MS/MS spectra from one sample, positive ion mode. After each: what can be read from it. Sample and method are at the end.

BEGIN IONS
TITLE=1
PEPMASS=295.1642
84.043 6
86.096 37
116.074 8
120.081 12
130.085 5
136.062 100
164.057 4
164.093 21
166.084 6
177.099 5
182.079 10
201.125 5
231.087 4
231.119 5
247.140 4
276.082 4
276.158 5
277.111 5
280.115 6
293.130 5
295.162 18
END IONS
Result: Likely H-Leu-Tyr-OH, CC(C)CC(N)C(=O)NC(Cc1ccc(O)cc1)C(=O)O or a close isomer (C15H22N2O4, [M+H]+). This scan alone may not settle the call. It comes off at 2.1 min.
Assigned peaks: m/z 295.162 C15H23N2O4+ (precursor) | m/z 201.125 C14H17O+ (loss of CH6N2O3) | m/z 166.084 C9H12NO2+ | m/z 130.085 C6H12NO2+ | m/z 120.081 C8H10N+ | m/z 86.096 C5H12N+ | m/z 84.043 C4H6NO+
Possible structures for C15H22N2O4 [M+H]+ (probability): H-Leu-Tyr-OH, CC(C)CC(N)C(=O)NC(Cc1ccc(O)cc1)C(=O)O (0.27) | Ile-Tyr, CCC(C)C(N)C(=O)NC(Cc1ccc(O)cc1)C(=O)O (0.09) | none of these (0.64)

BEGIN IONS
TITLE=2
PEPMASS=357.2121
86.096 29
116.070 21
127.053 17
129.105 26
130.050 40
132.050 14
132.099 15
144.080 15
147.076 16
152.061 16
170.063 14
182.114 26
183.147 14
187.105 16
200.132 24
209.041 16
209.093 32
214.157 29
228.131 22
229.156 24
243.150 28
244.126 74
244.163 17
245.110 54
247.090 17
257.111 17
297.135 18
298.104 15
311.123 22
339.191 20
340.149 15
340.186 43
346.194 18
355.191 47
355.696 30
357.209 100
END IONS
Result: Ion formula probably C16H29N4O5+. It comes off at 2.1 min.

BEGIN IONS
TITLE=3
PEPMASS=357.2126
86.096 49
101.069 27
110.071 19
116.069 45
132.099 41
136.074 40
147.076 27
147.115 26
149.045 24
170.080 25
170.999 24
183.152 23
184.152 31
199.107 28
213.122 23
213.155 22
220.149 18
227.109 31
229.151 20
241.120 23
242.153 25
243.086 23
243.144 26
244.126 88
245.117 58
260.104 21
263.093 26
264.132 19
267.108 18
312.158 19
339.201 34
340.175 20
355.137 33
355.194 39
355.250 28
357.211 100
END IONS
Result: Ion formula probably C16H29N4O5+. This scan alone may not settle the call. It comes off at 2.1 min.
Assigned peaks: m/z 357.211 C16H29N4O5+ (precursor) | m/z 339.201 C16H27N4O4+ (loss of H2O) | m/z 264.132 C13H18N3O3+ (loss of C3H11NO2) | m/z 244.126 C10H18N3O4+ | m/z 243.144 C10H19N4O3+ | m/z 213.122 C10H17N2O3+ | m/z 199.107 C9H15N2O3+ | m/z 170.080 C8H12NO3+ | m/z 147.115 C11H15+ | m/z 147.076 C5H11N2O3+ | m/z 110.071 C5H8N3+ | m/z 86.096 C5H12N+
Possible structures for C16H28N4O5 [M+H]+ (probability): Leu-Pro-Gln, CC(C)CC(N)C(=O)N1CCCC1C(=O)NC(CCC(N)=O)C(=O)O (0.12) | Ile-Pro-Gln, CCC(C)C(N)C(=O)N1CCCC1C(=O)NC(CCC(N)=O)C(=O)O (0.07) | Ile-Gln-Pro, CCC(C)C(N)C(=O)NC(CCC(N)=O)C(=O)N1CCCC1C(=O)O (0.05) | Leu-Gln-Pro, CC(C)CC(N)C(=O)NC(CCC(N)=O)C(=O)N1CCCC1C(=O)O (0.04) | none of these (0.72)

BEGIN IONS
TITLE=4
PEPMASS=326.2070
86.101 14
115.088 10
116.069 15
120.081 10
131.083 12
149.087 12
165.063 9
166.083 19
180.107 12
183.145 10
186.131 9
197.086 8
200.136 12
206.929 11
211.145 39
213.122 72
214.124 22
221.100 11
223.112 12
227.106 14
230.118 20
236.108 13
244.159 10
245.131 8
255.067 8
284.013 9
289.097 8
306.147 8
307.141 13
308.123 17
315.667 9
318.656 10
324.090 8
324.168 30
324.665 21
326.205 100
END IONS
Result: Ion formula probably C16H28N3O4+. It comes off at 2.1 min.

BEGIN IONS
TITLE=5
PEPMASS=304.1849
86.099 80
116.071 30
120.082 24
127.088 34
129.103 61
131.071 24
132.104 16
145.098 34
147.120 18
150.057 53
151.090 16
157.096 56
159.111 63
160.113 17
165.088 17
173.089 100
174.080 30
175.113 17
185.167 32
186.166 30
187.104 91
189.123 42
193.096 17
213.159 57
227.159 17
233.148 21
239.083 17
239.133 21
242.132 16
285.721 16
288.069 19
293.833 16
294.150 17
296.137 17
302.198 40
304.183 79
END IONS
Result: Ion formula probably C13H26N3O5+. Another ion of the same compound would help confirm this. It comes off at 2.0 min.

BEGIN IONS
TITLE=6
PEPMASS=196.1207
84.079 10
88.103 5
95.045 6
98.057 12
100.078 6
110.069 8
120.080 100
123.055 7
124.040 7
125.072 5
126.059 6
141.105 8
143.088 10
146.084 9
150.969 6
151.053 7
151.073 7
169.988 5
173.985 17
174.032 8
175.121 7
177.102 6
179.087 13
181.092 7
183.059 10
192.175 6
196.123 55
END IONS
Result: Fragments with one fitting formula: 124.040 C6H6NO2+, 120.080 C8H10N+. Often a marker: 120.080 (phenylalanine immonium); isomers are possible. No confident formula. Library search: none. It comes off at 2.1 min.

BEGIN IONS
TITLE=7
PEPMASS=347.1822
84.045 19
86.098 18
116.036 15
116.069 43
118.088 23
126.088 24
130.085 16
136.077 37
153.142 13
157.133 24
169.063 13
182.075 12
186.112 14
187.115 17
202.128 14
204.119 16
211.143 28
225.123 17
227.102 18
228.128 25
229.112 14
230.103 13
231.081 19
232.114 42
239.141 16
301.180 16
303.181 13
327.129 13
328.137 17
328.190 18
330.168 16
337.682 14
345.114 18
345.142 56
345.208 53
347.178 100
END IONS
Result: Fragments with one fitting formula: 116.069 C5H10NO2+, 84.045 C4H6NO+. Often a marker: 84.045 (glutamate or glutamine fragment); isomers are possible. No confident formula. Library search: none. It comes off at 2.1 min.

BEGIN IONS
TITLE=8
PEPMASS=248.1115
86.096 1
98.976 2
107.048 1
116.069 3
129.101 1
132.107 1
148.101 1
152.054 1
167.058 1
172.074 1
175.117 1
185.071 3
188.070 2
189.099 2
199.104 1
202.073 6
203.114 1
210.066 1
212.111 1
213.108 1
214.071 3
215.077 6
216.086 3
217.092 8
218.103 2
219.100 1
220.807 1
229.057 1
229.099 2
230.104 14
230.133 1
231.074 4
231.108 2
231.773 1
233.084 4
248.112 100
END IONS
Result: Ion formula probably C10H18NO6+. Another ion of the same compound would help confirm this. It comes off at 2.1 min.

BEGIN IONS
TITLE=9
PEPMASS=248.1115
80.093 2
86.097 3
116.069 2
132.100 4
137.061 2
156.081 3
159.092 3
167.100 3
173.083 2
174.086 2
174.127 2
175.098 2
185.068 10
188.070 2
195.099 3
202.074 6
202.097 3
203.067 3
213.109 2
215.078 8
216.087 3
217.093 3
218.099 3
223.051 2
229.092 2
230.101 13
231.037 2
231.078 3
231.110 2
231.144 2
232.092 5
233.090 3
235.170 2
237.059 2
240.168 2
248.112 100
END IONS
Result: Neutral losses: H2O to 230.101, CH2O to 218.099, C5H8O4 to 116.069. Fragments with one fitting formula: 174.127 C12H16N+, 156.081 C11H10N+, 86.097 C5H12N+. Often a marker: 86.097 (leucine or isoleucine immonium); isomers are possible. No confident formula. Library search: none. It comes off at 2.1 min.

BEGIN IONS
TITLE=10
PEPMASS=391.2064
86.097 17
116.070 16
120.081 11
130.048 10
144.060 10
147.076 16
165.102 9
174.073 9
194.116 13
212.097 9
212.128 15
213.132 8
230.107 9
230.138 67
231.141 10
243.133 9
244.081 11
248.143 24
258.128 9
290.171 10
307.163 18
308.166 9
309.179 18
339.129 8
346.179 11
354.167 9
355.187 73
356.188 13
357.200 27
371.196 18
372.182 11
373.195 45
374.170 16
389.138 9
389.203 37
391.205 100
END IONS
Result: Ion C17H31N2O8+, likely [M+H]+ of C17H30N2O8; structure open. Class: Carboxylic acids and derivatives. This scan alone may not settle the call. It comes off at 2.1 min.
Assigned peaks: m/z 391.205 C17H31N2O8+ (precursor) | m/z 373.195 C17H29N2O7+ (loss of H2O) | m/z 355.187 C17H27N2O6+ (loss of 2 H2O) | m/z 309.179 C16H25N2O4+ (loss of CH6O4) | m/z 307.163 C16H23N2O4+ (loss of CH8O4) | m/z 244.081 C10H14NO6+ | m/z 243.133 C11H19N2O4+ | m/z 230.138 C11H20NO4+ | m/z 212.128 C11H18NO3+ | m/z 194.116 C11H16NO2+ | m/z 165.102 C9H13N2O+ | m/z 147.076 C5H11N2O3+ | m/z 120.081 C8H10N+ | m/z 116.070 C5H10NO2+ | m/z 86.097 C5H12N+

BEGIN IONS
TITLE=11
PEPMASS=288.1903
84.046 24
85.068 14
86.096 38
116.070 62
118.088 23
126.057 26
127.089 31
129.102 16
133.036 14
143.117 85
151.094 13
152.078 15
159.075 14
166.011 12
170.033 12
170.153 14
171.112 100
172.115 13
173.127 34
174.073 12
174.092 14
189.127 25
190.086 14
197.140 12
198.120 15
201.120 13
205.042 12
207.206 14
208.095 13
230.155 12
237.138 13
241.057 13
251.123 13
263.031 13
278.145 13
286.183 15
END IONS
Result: Ion formula probably C13H26N3O4+. This scan alone may not settle the call. It comes off at 2.1 min.
Assigned peaks: m/z 173.127 C8H17N2O2+ | m/z 171.112 C8H15N2O2+ | m/z 170.153 C10H20NO+ | m/z 159.075 C6H11N2O3+ | m/z 143.117 C7H15N2O+ | m/z 129.102 C6H13N2O+ | m/z 116.070 C5H10NO2+ | m/z 86.096 C5H12N+
Possible structures for C13H25N3O4 [M+H]+ (probability): Gly-Ile-Val, CCC(C)C(NC(=O)CN)C(=O)NC(C(=O)O)C(C)C (0.16) | Gly-Leu-Val, CC(C)CC(NC(=O)CN)C(=O)NC(C(=O)O)C(C)C (0.07) | Leu-Gly-Val, CC(C)CC(N)C(=O)NCC(=O)NC(C(=O)O)C(C)C (0.05) | Ile-Gly-Val, CCC(C)C(N)C(=O)NCC(=O)NC(C(=O)O)C(C)C (0.04) | none of these (0.68)

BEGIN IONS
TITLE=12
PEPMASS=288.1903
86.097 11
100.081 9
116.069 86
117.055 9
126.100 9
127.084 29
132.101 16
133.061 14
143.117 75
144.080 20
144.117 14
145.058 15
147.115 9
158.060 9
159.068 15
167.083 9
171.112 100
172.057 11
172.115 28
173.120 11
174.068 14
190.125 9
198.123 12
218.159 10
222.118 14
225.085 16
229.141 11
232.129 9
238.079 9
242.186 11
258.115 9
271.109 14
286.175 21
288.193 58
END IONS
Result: Ion formula probably C13H26N3O4+. It comes off at 2.1 min.
Assigned peaks: m/z 288.193 C13H26N3O4+ (precursor) | m/z 242.186 C12H24N3O2+ (loss of CH2O2) | m/z 232.129 C9H18N3O4+ (loss of C4H8) | m/z 198.123 C9H16N3O2+ (loss of C4H10O2) | m/z 171.112 C8H15N2O2+ | m/z 158.060 C10H8NO+ | m/z 147.115 C11H15+ | m/z 144.080 C10H10N+ | m/z 143.117 C7H15N2O+ | m/z 133.061 C4H9N2O3+ | m/z 132.101 C6H14NO2+ | m/z 117.055 C5H9O3+ | m/z 116.069 C5H10NO2+ | m/z 86.097 C5H12N+
Possible structures for C13H25N3O4 [M+H]+ (probability): Gly-Ile-Val, CCC(C)C(NC(=O)CN)C(=O)NC(C(=O)O)C(C)C (0.11) | Gly-Leu-Val, CC(C)CC(NC(=O)CN)C(=O)NC(C(=O)O)C(C)C (0.03) | Ile-Gly-Val, CCC(C)C(N)C(=O)NCC(=O)NC(C(=O)O)C(C)C (0.03) | none of these (0.83)

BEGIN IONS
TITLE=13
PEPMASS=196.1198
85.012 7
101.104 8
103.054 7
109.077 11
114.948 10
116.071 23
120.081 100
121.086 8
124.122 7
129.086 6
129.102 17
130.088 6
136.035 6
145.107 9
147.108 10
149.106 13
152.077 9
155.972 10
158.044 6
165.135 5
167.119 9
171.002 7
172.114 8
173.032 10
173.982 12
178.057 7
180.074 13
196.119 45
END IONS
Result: Fragments with one fitting formula: 120.081 C8H10N+. Often a marker: 120.081 (phenylalanine immonium); isomers are possible. No confident formula. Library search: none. It comes off at 2.1 min.

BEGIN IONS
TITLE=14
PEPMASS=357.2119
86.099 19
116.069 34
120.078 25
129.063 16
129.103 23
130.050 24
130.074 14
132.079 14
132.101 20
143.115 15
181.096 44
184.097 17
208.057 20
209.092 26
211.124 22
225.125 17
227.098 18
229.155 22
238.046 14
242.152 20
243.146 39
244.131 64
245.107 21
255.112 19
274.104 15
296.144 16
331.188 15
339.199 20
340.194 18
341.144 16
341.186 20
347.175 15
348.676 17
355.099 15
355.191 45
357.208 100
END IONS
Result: Fragments with one fitting formula: 129.103 C6H13N2O+, 116.069 C5H10NO2+. No confident formula. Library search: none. It comes off at 2.1 min.

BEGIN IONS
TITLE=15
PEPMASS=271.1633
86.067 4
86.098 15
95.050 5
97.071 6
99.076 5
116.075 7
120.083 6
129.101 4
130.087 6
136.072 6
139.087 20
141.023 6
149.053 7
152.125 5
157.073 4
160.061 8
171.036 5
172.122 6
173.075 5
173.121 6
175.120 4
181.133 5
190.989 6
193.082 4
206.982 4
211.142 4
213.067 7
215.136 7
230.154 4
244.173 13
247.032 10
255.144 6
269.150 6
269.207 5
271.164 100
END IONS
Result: Neutral losses: C2H4O2 to 211.142. No confident formula. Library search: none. It comes off at 2.1 min.

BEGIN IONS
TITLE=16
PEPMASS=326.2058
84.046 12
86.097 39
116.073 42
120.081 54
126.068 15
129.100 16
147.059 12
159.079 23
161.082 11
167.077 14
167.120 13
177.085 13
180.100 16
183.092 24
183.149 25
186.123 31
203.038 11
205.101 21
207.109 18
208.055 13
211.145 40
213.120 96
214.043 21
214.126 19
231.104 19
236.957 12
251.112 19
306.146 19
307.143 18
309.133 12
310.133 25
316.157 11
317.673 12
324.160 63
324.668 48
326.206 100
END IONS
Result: Ion formula C16H28N3O4+; adduct and structure open. This scan alone may not settle the call. Some main peaks are unassigned, so the spectrum may be mixed. It comes off at 2.0 min.

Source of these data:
Source: Mus musculus
Acquired on: maXis
Preparation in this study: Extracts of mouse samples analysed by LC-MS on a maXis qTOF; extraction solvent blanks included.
This injection: genotype: IgHEL transgenic; model: STAM
Data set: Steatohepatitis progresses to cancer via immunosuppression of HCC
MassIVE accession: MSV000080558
